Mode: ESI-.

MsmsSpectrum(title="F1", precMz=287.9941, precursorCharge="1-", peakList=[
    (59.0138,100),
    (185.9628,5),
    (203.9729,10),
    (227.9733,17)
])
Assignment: Mass differences fit C2H4O2 to 227.9733. Candidate ion formulas, none certain: C8H8N3O5P2- (86% of fragment height). The first would be C8H9N3O5P2 as [M-H]-. Assuming C8H8N3O5P2-: assigned ions: 227.9733 C6H4N3O3P2-, 203.9729 C4H4N3O3P2-, 59.0138 C2H3O2-. Elutes at 1059 s. Energy setting: 30.

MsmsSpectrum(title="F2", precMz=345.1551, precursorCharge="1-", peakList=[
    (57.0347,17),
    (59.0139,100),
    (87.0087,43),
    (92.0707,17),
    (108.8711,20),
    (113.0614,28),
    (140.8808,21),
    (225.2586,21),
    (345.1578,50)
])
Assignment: Candidate ion formulas, none certain: C16H25O8- (47% of fragment height). Assuming C16H25O8-: fragment formulas: 113.0614 C6H9O2-, 87.0087 C3H3O3-, 59.0139 C2H3O2-, 57.0347 C3H5O-. Elutes at 1059 s. Energy setting: 30.

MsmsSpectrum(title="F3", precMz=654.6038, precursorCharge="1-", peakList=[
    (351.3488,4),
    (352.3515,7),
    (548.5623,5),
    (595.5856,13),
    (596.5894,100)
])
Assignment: Reads as inorganic or metal-containing ion. Elutes at 1059 s. Energy setting: 30.

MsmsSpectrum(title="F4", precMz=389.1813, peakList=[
    (59.0138,100,"C2H3O2-"),
    (369.2829,4)
])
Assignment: Ion formula probably C18H29O9-. The spectrum may be mixed. Elutes at 1059 s. Energy setting: 30.

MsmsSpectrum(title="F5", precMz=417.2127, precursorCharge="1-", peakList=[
    (59.0139,100,"C2H3O2-"),
    (84.0702,10),
    (87.0086,13,"C3H3O3-"),
    (97.0666,11,"C6H9O-"),
    (116.8774,9)
])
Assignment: Ion formula probably C20H33O9-. The spectrum may be mixed. Elutes at 1059 s. Energy setting: 30.

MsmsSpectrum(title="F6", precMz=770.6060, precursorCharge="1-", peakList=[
    (89.8916,10),
    (307.2635,100,"C20H35O2-"),
    (309.2803,32,"C20H37O2-"),
    (523.8367,10),
    (770.6038,37,"C44H85NO7P- (precursor)")
])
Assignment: Ion C44H85NO7P-, likely [M-H]- of C44H86NO7P; structure open. Class: Glycerophospholipids. Elutes at 1059 s. Energy setting: 30.

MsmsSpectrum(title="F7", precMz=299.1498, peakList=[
    (59.0139,89,"C2H3O2-"),
    (87.0088,49,"C3H3O3-"),
    (139.0777,24),
    (217.0040,100),
    (299.1492,55,"C15H23O6- (precursor)")
])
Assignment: The ion is C15H23O6-. This ion alone may not settle the call. The spectrum may be mixed. Elutes at 1059 s. Energy setting: 30.

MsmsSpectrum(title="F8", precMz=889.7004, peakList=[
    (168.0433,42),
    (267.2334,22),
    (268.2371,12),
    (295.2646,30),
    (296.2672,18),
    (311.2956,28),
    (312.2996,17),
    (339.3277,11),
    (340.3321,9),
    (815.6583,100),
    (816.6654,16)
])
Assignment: The ion is C49H98N2O9P-. The spectrum may be mixed. Elutes at 1059 s. Energy setting: 30.

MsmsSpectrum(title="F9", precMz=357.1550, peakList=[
    (57.0348,30,"C3H5O-"),
    (59.0138,100,"C2H3O2-"),
    (81.9678,30),
    (127.0397,28,"C6H7O3-"),
    (143.0715,33,"C7H11O3-"),
    (181.8128,26)
])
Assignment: The ion is C17H25O8-. This scan alone may not settle the call. The spectrum may be mixed. Elutes at 1059 s. Energy setting: 30.

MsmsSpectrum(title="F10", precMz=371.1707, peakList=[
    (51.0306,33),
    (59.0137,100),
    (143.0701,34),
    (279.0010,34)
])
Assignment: Ion formula probably C18H27O8-. The spectrum may be mixed. Elutes at 1060 s. Energy setting: 30.

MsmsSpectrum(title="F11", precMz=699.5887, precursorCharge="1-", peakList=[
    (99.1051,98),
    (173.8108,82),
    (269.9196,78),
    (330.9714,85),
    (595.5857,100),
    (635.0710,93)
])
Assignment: Reads as inorganic or metal-containing ion. Elutes at 1060 s. Energy setting: 30.

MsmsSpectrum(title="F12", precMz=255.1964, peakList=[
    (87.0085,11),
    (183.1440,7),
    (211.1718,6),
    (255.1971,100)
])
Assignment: The ion is C15H27O3-. The spectrum may be mixed. Elutes at 1060 s. Energy setting: 30.

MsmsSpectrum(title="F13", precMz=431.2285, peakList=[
    (59.0139,100,"C2H3O2-"),
    (79.8818,29),
    (87.0091,46,"C3H3O3-"),
    (99.0464,27),
    (113.0608,30,"C6H9O2-")
])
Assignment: The ion is C21H35O9-. This scan alone may not settle the call. Elutes at 1061 s. Energy setting: 30.

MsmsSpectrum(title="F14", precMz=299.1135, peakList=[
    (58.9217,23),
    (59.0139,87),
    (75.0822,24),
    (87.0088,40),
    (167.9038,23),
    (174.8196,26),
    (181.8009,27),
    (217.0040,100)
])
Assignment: Ion formula probably C14H19O7-. This scan alone may not settle the call. The spectrum may be mixed. Elutes at 1061 s. Energy setting: 30.

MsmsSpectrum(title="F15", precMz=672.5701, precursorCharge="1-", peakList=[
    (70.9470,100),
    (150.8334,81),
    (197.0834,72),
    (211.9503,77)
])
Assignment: Reads as inorganic or metal-containing ion. Elutes at 1061 s. Energy setting: 30.

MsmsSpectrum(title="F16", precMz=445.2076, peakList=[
    (57.0347,24,"C3H5O-"),
    (59.0138,100,"C2H3O2-"),
    (113.0605,27,"C6H9O2-"),
    (200.8464,19)
])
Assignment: Ion formula probably C21H33O10-. This ion alone may not settle the call. The spectrum may be mixed. Elutes at 1061 s. Energy setting: 30.

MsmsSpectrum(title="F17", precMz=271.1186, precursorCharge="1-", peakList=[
    (59.0138,39,"C2H3O2-"),
    (227.1283,38,"C12H19O4-"),
    (271.1190,100,"C13H19O6- (precursor)")
])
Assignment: Ion formula probably C13H19O6-. This scan alone may not settle the call. Elutes at 1062 s. Energy setting: 30.

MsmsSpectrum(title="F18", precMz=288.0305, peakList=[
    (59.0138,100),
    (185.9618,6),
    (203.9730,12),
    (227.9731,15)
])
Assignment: Candidate ion formulas, none certain: C7H15NO7PS- (84% of fragment height). The spectrum may be mixed. Elutes at 1062 s. Energy setting: 30.

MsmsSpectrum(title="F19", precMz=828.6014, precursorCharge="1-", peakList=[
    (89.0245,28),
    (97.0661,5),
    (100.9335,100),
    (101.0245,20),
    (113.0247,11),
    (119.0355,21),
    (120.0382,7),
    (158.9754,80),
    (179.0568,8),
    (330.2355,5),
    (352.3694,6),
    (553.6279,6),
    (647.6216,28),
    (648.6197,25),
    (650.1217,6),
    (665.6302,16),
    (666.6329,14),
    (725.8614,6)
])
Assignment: No annotation. Elutes at 1062 s. Energy setting: 30.

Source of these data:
MS platform: Thermo Orbitrap ID-X Tribrid
Study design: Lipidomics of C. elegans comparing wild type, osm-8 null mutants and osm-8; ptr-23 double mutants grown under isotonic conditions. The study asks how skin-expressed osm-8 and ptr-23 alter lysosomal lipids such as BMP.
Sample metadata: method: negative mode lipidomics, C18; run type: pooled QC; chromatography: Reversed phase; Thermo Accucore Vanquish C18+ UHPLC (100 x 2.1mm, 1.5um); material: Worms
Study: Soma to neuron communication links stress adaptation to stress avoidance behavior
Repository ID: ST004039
